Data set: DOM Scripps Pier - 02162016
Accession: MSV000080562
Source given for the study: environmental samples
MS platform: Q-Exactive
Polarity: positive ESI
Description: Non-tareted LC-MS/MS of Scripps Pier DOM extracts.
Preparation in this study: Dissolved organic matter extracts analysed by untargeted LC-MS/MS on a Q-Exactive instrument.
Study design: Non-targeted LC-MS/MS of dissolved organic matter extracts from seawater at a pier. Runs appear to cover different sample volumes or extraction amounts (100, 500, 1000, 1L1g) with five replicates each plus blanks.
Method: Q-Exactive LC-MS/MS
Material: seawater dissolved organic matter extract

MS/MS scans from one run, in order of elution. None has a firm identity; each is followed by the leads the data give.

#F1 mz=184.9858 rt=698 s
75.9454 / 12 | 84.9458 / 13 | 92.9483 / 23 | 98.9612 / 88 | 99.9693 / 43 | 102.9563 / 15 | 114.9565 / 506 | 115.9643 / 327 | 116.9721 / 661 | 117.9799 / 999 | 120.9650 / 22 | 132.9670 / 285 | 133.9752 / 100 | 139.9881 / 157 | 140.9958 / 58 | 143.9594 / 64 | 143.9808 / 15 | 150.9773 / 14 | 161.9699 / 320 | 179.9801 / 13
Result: Likely inorganic or metal-containing ion. (p = 0.80)

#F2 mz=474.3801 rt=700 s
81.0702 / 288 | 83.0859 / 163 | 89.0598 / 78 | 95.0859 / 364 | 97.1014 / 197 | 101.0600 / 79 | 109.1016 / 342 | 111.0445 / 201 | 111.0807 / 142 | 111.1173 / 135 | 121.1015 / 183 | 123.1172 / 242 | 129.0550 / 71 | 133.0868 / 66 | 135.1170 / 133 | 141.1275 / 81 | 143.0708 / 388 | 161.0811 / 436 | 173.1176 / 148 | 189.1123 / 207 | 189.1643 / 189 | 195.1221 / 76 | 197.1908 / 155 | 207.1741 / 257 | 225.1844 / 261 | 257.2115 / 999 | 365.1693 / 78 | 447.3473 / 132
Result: Likely formula C26H48O6 ([M+NH4]+, ion C26H52NO6+). (p = 0.72).
Peak assignments: 257.2115 C15H29O3+ | 225.1844 C14H25O2+ | 207.1741 C14H23O+ | 197.1908 C13H25O+ | 195.1221 C8H19O5+ | 189.1643 C14H21+ | 189.1123 C9H17O4+ | 173.1176 C9H17O3+ | 161.0811 C7H13O4+ | 143.0708 C7H11O3+ | 141.1275 C9H17O+ | 135.1170 C10H15+ | 129.0550 C6H9O3+ | 123.1172 C9H15+ | 121.1015 C9H13+ | 111.1173 C8H15+ | 111.0807 C7H11O+ | 111.0445 C6H7O2+ | 109.1016 C8H13+ | 101.0600 C5H9O2+ | 97.1014 C7H13+ | 95.0859 C7H11+ | 83.0859 C6H11+ | 81.0702 C6H9+

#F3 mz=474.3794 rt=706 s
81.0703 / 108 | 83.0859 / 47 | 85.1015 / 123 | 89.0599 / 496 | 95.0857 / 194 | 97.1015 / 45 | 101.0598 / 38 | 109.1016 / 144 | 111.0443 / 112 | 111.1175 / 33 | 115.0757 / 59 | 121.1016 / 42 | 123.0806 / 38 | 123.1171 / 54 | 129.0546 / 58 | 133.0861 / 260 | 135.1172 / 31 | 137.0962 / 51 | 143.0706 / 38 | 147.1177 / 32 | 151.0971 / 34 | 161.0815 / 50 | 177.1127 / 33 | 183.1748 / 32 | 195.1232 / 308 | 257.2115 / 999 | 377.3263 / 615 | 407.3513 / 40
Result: Likely formula C26H48O6 ([M+NH4]+, ion C26H52NO6+). (p = 0.86).
Peak assignments: 377.3263 C21H45O5+ (C5H7NO lost) | 257.2115 C15H29O3+ | 195.1232 C8H19O5+ | 161.0815 C7H13O4+ | 137.0962 C9H13O+ | 129.0546 C6H9O3+ | 123.1171 C9H15+ | 121.1016 C9H13+ | 115.0757 C6H11O2+ | 111.0443 C6H7O2+ | 109.1016 C8H13+ | 97.1015 C7H13+ | 95.0857 C7H11+ | 85.1015 C6H13+ | 83.0859 C6H11+ | 81.0703 C6H9+

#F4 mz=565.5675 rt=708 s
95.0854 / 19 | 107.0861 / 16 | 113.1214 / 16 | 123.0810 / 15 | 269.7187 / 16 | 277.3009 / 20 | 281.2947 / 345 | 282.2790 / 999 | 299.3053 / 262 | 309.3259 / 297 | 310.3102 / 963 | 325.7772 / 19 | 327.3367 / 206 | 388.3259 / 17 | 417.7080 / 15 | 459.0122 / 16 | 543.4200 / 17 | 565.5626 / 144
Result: [M+H]+ of C36H72N2O2; probably N-[2-(hexadecanoylamino)ethyl]octadecanamide, CCCCCCCCCCCCCCCCCC(=O)NCCNC(=O)CCCCCCCCCCCCCCC or a near isomer. (p = 0.73).
Candidates for C36H72N2O2 [M+H]+, with the chance of each: N-[2-(hexadecanoylamino)ethyl]octadecanamide, CCCCCCCCCCCCCCCCCC(=O)NCCNC(=O)CCCCCCCCCCCCCCC: 0.73 | not listed: 0.27
Peak assignments: 565.5626 C36H73N2O2+ (precursor) | 327.3367 C20H43N2O+ | 310.3102 C20H40NO+ | 309.3259 C20H41N2+ | 299.3053 C18H39N2O+ | 282.2790 C18H36NO+ | 281.2947 C18H37N2+

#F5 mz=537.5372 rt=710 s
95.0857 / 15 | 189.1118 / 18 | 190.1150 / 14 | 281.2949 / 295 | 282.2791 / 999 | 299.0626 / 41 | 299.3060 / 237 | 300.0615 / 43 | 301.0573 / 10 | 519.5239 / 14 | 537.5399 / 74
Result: [M+H]+ of C34H68N2O2; probably N-[2-(hexadecanoylamino)ethyl]hexadecanamide, CCCCCCCCCCCCCCCC(=O)NCCNC(=O)CCCCCCCCCCCCCCC or a near isomer. Class: Fatty Acyls. (p = 0.73).
Candidates for C34H68N2O2 [M+H]+, with the chance of each: N-[2-(hexadecanoylamino)ethyl]hexadecanamide, CCCCCCCCCCCCCCCC(=O)NCCNC(=O)CCCCCCCCCCCCCCC: 0.73 | 2-hexyl-N-[2-(2-hexyldecanoylamino)ethyl]decanamide, CCCCCCCCC(CCCCCC)C(=O)NCCNC(=O)C(CCCCCC)CCCCCCCC: 0.04 | not listed: 0.23
Peak assignments: 537.5399 C34H69N2O2+ (precursor) | 299.3060 C18H39N2O+ | 282.2791 C18H36NO+ | 281.2949 C18H37N2+

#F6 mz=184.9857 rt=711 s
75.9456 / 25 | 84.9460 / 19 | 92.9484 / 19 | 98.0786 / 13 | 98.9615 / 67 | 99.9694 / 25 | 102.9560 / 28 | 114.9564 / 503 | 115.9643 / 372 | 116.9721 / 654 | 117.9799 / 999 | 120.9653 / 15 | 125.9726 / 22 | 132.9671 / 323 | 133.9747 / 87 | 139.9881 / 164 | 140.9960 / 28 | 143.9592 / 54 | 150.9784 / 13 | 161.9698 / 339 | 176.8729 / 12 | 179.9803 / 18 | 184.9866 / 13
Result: Likely inorganic or metal-containing ion. (p = 0.80)

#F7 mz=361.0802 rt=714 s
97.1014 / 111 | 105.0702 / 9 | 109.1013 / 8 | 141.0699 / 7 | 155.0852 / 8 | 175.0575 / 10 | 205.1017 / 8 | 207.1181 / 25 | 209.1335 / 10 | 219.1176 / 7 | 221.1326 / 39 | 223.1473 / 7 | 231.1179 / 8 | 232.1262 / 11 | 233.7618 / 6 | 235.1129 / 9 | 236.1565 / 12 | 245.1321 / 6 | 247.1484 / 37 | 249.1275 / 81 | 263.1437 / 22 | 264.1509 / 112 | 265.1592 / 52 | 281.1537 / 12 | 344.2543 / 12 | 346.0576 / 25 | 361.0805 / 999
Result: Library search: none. Tentative formulas, best first: C19H22BrO2+ (score 0.56, explains 90%). Under C19H22BrO2+: fragment formulas: 281.1537 C19H21O2+, 265.1592 C19H21O+, 263.1437 C19H19O+, 249.1275 C18H17O+, 247.1484 C19H19+, 245.1321 C19H17+, 235.1129 C17H15O+, 231.1179 C18H15+, 221.1326 C17H17+, 219.1176 C17H15+, 209.1335 C16H17+, 207.1181 C16H15+, 205.1017 C16H13+, 155.0852 C12H11+, 141.0699 C11H9+, 109.1013 C8H13+, 105.0702 C8H9+, 97.1014 C7H13+.

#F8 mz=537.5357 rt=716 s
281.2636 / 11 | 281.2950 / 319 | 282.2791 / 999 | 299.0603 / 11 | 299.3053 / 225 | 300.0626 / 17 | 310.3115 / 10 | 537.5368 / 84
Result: [M+H]+ of C34H68N2O2; probably N-[2-(hexadecanoylamino)ethyl]hexadecanamide, CCCCCCCCCCCCCCCC(=O)NCCNC(=O)CCCCCCCCCCCCCCC or a near isomer. (p = 0.73).
Candidates for C34H68N2O2 [M+H]+, with the chance of each: N-[2-(hexadecanoylamino)ethyl]hexadecanamide, CCCCCCCCCCCCCCCC(=O)NCCNC(=O)CCCCCCCCCCCCCCC: 0.73 | 2-hexyl-N-[2-(2-hexyldecanoylamino)ethyl]decanamide, CCCCCCCCC(CCCCCC)C(=O)NCCNC(=O)C(CCCCCC)CCCCCCCC: 0.04 | not listed: 0.23
Peak assignments: 537.5368 C34H69N2O2+ (precursor) | 299.3053 C18H39N2O+ | 282.2791 C18H36NO+ | 281.2950 C18H37N2+

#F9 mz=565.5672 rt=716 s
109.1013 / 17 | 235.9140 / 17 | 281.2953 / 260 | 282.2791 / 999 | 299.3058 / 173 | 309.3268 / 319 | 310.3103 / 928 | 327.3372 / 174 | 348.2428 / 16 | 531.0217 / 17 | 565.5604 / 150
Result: [M+H]+ of C36H72N2O2; probably N-[2-(hexadecanoylamino)ethyl]octadecanamide, CCCCCCCCCCCCCCCCCC(=O)NCCNC(=O)CCCCCCCCCCCCCCC or a near isomer. (p = 0.73).
Candidates for C36H72N2O2 [M+H]+, with the chance of each: N-[2-(hexadecanoylamino)ethyl]octadecanamide, CCCCCCCCCCCCCCCCCC(=O)NCCNC(=O)CCCCCCCCCCCCCCC: 0.73 | not listed: 0.27
Peak assignments: 327.3372 C20H43N2O+ | 310.3103 C20H40NO+ | 309.3268 C20H41N2+ | 299.3058 C18H39N2O+ | 282.2791 C18H36NO+ | 281.2953 C18H37N2+
